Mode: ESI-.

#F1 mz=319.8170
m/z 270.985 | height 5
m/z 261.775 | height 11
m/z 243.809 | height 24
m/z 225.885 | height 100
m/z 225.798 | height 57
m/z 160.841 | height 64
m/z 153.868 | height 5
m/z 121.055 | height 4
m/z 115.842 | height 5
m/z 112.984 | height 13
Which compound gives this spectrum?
Likely inorganic or metal-containing ion. Elutes at 1798 s. Energy setting: 21.5.

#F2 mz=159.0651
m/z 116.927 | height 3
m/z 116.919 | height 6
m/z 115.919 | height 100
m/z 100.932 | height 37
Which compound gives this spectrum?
Likely inorganic or metal-containing ion. The spectrum may be mixed. Elutes at 1799 s. Energy setting: 21.5.

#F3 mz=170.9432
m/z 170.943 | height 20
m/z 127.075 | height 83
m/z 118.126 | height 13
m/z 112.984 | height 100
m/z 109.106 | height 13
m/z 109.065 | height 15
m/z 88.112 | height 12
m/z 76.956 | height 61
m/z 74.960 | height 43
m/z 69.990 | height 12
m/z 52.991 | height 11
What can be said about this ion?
Likely inorganic or metal-containing ion. The spectrum may be mixed. Elutes at 1799 s. Energy setting: 21.5.

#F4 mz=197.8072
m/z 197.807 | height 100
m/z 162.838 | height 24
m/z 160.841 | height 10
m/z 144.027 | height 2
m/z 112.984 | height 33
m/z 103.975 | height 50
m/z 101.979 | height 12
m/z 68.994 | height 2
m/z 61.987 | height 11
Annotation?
Likely inorganic or metal-containing ion. The spectrum may be mixed. Elutes at 1799 s. Energy setting: 21.5.

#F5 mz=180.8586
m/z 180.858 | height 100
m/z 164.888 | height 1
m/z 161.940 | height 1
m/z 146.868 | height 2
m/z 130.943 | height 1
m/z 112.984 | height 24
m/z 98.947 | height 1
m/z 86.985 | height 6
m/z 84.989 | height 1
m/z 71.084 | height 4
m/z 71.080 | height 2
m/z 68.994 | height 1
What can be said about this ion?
Likely inorganic or metal-containing ion. The spectrum may be mixed. Elutes at 1799 s. Energy setting: 21.5.

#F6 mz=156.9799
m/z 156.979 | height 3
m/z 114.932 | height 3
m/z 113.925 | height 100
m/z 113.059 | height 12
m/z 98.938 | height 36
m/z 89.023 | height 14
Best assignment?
Likely inorganic or metal-containing ion. Elutes at 1800 s. Energy setting: 21.5.

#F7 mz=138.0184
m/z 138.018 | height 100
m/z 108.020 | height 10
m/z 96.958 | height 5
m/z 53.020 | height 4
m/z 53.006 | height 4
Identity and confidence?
Likely inorganic or metal-containing ion. A better scan would help confirm this. Elutes at 1800 s. Energy setting: 21.5.

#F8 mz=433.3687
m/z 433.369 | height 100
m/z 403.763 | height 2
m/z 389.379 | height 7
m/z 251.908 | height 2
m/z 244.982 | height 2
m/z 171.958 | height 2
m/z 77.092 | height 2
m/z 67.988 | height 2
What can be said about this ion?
Tentative composition C28H49O3-. Elutes at 1800 s. Energy setting: 21.5.

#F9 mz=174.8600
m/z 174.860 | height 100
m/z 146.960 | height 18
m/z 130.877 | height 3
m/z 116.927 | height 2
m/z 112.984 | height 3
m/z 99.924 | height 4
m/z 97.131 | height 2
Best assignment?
Likely inorganic or metal-containing ion. Elutes at 1800 s. Energy setting: 21.5.

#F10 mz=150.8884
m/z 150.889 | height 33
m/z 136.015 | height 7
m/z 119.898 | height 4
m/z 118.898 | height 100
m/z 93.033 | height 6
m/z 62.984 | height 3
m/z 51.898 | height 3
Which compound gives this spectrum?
Likely inorganic or metal-containing ion. A better scan would help confirm this. Elutes at 1800 s. Energy setting: 21.5.

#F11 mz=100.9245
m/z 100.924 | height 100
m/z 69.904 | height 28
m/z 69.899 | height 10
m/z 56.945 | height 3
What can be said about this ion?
Likely inorganic or metal-containing ion. A better scan would help confirm this. The spectrum may be mixed. Elutes at 1800 s. Energy setting: 21.5.

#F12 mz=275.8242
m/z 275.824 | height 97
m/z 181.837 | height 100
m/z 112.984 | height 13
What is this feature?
Likely inorganic or metal-containing ion. A better scan would help confirm this. Elutes at 1800 s. Energy setting: 21.5.

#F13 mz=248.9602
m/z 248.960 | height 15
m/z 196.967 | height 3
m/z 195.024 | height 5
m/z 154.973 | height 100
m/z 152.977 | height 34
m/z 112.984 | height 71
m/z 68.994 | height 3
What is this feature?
Likely inorganic or metal-containing ion. Elutes at 1801 s. Energy setting: 21.5.

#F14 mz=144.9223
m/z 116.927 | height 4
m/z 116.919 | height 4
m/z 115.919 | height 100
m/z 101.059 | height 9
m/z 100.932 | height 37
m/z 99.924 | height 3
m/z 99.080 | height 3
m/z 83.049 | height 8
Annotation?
Likely inorganic or metal-containing ion. Elutes at 1801 s. Energy setting: 21.5.

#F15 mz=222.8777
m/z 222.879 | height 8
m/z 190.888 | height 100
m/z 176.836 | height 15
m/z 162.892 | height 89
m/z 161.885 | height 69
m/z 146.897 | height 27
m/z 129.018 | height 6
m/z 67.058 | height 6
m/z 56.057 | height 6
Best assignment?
Likely inorganic or metal-containing ion. Elutes at 1801 s. Energy setting: 21.5.

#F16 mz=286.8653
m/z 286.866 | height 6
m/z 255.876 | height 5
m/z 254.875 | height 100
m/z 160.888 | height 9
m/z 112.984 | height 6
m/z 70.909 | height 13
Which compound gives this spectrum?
Likely inorganic or metal-containing ion. A better scan would help confirm this. Elutes at 1801 s. Energy setting: 21.5.

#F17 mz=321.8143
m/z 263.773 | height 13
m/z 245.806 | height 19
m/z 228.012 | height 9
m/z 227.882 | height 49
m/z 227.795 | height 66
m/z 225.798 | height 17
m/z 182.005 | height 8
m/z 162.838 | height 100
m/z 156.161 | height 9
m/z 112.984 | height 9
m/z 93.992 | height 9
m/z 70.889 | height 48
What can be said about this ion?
Likely inorganic or metal-containing ion. Elutes at 1802 s. Energy setting: 21.5.

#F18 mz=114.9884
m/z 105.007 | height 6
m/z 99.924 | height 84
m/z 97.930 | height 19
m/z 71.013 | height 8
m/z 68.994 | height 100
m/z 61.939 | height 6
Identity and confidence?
Likely inorganic or metal-containing ion. A better scan would help confirm this. The spectrum may be mixed. Elutes at 1802 s. Energy setting: 21.5.

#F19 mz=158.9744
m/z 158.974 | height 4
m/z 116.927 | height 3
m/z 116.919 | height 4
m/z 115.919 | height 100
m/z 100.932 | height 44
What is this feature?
Likely inorganic or metal-containing ion. Elutes at 1802 s. Energy setting: 21.5.

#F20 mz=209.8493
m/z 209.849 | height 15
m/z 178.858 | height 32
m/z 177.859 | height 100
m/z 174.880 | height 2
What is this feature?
Likely inorganic or metal-containing ion. Elutes at 1803 s. Energy setting: 21.5.

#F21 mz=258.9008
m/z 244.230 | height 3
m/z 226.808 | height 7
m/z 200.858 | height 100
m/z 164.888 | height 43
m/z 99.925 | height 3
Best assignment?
Likely inorganic or metal-containing ion. A better scan would help confirm this. Elutes at 1803 s. Energy setting: 21.5.

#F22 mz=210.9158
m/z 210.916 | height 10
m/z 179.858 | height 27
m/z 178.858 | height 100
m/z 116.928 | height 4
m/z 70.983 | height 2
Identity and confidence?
Likely inorganic or metal-containing ion. The spectrum may be mixed. Elutes at 1804 s. Energy setting: 21.5.

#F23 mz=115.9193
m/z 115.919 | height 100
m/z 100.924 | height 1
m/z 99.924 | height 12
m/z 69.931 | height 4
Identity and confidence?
Likely inorganic or metal-containing ion. A better scan would help confirm this. Elutes at 1804 s. Energy setting: 21.5.

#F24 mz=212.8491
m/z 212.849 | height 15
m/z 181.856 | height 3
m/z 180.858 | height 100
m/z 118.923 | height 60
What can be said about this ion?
Likely inorganic or metal-containing ion. The spectrum may be mixed. Elutes at 1804 s. Energy setting: 21.5.

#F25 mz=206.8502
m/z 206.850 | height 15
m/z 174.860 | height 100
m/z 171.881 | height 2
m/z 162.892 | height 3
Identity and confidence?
Likely inorganic or metal-containing ion. Elutes at 1804 s. Energy setting: 21.5.

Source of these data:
Sample origin: Solanum lycopersicum
Acquired on: Thermo Q Exactive Plus Orbitrap
This injection: strain: Moneymaker; extract: isopropanol/chloroform/methanol lipid extraction; material: roots; treatment: hypoxia (48 h waterlogging); method: C30 reversed phase, negative mode; chromatography: Reversed phase; Thermo Accucore C30 (150 x 2.1mm,2.6um)
Title: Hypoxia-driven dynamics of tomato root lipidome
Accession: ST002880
